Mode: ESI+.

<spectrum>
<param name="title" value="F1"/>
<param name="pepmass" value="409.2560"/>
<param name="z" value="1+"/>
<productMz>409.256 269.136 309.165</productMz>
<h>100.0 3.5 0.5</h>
<ann>"C21H38NaO6+ (precursor)" "C12H22NaO5+ (loss of C9H16O)" ""</ann>
</spectrum>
Best ion formula, uncertain: C21H38NaO6+. Another ion of the same compound would help confirm this. (p = 0.71). Retention 5.4 min.

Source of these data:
Sample origin: Mus musculus
Instrument: Q Exactive
Preparation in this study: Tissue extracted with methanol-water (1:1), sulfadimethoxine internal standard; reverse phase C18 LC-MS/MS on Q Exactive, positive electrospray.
Sample metadata: material: esophagus; extract: methanol-water (1:1); method: reverse phase C18, positive ESI, Q Exactive
Dataset: ABX 3D Mouse Plates 1-16
MassIVE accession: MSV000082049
